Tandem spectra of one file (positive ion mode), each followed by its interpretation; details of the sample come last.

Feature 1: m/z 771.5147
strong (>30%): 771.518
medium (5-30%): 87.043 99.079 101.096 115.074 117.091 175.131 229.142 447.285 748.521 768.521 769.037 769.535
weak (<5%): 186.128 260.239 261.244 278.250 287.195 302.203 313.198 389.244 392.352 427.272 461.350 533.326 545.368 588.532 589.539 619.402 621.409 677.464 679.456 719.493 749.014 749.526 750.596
Low-mass fragments fit 117.091 C6H13O2+, 101.096 C6H13O+. It comes off at 8.7 min.

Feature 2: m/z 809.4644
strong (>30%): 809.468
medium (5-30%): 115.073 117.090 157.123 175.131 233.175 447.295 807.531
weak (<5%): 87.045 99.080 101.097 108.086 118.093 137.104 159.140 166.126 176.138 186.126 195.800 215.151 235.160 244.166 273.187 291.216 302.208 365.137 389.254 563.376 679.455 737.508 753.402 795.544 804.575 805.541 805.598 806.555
Best ion formula, uncertain: C43H69O14+. This scan alone may not settle the call. It comes off at 8.7 min.

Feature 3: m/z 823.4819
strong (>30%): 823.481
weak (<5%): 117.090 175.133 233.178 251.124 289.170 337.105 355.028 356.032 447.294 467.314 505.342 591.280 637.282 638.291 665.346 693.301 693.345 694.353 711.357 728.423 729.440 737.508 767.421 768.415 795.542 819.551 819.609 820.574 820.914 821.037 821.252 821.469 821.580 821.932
Best ion formula, uncertain: C42H72NaO14+. This scan alone may not settle the call. It comes off at 8.7 min.

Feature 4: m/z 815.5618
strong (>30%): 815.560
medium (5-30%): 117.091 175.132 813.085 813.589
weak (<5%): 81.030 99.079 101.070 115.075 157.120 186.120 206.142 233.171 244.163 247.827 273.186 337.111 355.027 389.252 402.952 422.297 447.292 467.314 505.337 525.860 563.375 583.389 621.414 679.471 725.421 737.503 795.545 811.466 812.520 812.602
Best ion formula, uncertain: C42H82NNaO10P+. What was isolated is the M+1 isotope of that ion. It comes off at 8.7 min.

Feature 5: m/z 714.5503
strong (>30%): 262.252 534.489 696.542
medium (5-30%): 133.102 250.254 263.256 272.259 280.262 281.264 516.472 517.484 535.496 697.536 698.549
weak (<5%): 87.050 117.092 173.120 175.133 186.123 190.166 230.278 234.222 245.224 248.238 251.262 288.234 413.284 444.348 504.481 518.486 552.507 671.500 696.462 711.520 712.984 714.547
Tentatively the lipid HexCer 34:2;O3 (C40H75NO9, [M+H]+). It comes off at 8.5 min.
Annotated peaks: 133.102: C10H13+; 262.252: C18H32N+; 272.259: C16H34NO2+; 280.262: C18H34NO+; 517.484: C31H65O5+; 534.489: C34H64NO3+; 696.542: C40H74NO8+; 714.547: C40H76NO9+ (precursor)

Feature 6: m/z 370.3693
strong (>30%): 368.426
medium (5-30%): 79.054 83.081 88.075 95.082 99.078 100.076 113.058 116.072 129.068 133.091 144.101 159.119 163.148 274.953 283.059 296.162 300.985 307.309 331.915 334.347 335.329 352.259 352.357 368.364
Neutral losses: 2 H2O to 334.347. Low-mass fragments fit 163.148 C12H19+, 79.054 C6H7+. It comes off at 8.7 min.

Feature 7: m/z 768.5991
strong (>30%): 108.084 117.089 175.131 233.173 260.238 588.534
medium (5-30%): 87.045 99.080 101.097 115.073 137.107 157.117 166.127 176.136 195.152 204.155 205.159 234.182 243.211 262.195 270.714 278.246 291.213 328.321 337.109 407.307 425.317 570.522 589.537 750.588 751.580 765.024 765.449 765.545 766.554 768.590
Best ion formula, uncertain: C44H82NO9+. This scan alone may not settle the call. It comes off at 8.6 min.

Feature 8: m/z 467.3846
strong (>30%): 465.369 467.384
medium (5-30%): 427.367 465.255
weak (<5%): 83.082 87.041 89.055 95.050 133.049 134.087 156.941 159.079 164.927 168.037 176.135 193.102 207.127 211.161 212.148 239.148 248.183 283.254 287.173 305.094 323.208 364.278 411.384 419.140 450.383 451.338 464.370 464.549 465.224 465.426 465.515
Best ion formula, uncertain: C30H52NaO2+. This scan alone may not settle the call. It comes off at 8.7 min.

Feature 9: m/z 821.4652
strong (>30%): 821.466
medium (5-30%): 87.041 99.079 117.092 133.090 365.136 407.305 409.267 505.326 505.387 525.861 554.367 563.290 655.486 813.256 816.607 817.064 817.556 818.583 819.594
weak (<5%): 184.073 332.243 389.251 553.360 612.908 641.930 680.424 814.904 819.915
Best ion formula, uncertain: C42H70NaO14+. It comes off at 8.7 min.

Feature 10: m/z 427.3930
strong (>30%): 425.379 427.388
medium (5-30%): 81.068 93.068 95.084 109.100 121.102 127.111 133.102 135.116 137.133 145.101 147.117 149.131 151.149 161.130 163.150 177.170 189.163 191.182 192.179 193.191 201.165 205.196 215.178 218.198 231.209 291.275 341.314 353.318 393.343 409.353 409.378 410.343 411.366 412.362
Low-mass fragments fit 151.149 C11H19+, 147.117 C11H15+, 145.101 C11H13+, 137.133 C10H17+, 109.100 C8H13+. It comes off at 8.7 min.

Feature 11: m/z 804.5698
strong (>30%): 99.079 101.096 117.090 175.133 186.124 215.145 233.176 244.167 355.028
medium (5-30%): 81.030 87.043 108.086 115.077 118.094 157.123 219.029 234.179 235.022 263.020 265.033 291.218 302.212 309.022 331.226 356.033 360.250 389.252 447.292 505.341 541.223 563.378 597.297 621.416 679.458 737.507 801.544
Low-mass fragments fit 157.123 C9H17O2+, 87.043 C4H7O2+. It comes off at 8.7 min.

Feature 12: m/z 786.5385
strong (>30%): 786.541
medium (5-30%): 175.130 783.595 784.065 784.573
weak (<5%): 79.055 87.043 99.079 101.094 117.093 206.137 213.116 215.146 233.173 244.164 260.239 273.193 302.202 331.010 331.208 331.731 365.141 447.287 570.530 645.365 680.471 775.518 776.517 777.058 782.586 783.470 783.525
Best ion formula, uncertain: C46H77NO7P+. This scan alone may not settle the call. It comes off at 8.5 min.

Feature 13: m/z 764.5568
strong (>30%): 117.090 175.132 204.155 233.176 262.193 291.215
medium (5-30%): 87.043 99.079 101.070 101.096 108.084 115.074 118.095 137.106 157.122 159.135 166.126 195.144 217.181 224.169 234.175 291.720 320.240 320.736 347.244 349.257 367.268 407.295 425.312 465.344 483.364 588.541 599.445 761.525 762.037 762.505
Best ion formula, uncertain: C44H79NO7P+. This scan alone may not settle the call. It comes off at 8.6 min.

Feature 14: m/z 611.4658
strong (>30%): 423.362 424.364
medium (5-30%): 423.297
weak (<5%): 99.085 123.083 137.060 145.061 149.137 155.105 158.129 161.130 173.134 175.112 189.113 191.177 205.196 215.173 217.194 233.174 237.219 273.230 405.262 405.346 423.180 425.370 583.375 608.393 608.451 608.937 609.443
Ion C39H63O5+, likely [M+H]+ of C39H62O5; structure open. Class: Prenol lipids. This scan alone may not settle the call. It comes off at 8.7 min.
Annotated peaks: 423.362: C30H47O+

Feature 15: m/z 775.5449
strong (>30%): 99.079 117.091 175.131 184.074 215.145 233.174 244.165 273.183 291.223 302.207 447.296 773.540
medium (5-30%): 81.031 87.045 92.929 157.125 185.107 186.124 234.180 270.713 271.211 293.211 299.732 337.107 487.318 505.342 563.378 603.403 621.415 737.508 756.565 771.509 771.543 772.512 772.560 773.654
Low-mass fragments fit 117.091 C6H13O2+, 87.045 C4H7O2+. It comes off at 8.5 min.

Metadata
Species: Homo sapiens
Mass spectrometer: maXis
Preparation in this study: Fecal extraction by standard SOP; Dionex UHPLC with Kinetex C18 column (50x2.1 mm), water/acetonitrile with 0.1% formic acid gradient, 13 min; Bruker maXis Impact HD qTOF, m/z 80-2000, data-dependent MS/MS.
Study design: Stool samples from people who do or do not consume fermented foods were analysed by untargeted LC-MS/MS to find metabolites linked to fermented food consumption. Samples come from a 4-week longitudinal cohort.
Sample metadata: material: feces
Dataset: Danone fermentation study
